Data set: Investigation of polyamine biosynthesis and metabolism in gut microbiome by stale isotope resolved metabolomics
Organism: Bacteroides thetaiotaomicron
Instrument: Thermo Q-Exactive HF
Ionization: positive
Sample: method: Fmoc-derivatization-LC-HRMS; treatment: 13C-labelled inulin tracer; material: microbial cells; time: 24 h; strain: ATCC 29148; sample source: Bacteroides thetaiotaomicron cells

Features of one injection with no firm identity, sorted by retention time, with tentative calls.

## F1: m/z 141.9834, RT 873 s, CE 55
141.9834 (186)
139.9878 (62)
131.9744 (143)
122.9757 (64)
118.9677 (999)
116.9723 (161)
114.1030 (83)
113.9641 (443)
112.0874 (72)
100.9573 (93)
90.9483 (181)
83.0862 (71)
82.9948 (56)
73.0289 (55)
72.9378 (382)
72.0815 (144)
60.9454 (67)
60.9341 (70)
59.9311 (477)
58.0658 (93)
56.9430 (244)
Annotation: Likely inorganic or metal-containing ion.

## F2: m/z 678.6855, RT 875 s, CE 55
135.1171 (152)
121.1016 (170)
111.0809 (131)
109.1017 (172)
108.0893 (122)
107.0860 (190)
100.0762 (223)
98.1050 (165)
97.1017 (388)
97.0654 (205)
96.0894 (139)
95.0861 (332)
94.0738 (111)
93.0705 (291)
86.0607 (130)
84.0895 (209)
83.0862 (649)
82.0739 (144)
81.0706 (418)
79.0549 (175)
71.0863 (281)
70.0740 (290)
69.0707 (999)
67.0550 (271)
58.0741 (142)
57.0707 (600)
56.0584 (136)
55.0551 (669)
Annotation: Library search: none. No confident formula. Low-mass fragments fit 135.1171 C10H15+, 121.1016 C9H13+, 111.0809 C7H11O+, 109.1017 C8H13+, 107.0860 C8H11+, 100.0762 C5H10NO+, 97.1017 C7H13+, 97.0654 C6H9O+, 95.0861 C7H11+, 93.0705 C7H9+, 86.0607 C4H8NO+, 83.0862 C6H11+, 81.0706 C6H9+, 79.0549 C6H7+.

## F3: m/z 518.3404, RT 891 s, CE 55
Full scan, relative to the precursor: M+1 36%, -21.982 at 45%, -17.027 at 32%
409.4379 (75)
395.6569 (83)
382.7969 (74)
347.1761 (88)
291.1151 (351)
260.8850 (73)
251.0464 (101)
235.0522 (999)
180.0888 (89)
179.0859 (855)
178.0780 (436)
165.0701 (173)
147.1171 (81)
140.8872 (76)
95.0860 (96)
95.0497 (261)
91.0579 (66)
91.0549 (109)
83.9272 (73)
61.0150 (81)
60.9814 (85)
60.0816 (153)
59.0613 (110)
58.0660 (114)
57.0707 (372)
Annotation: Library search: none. No confident formula. Low-mass fragments fit 147.1171 C11H15+, 95.0860 C7H11+, 95.0497 C6H7O+, 91.0549 C7H7+.
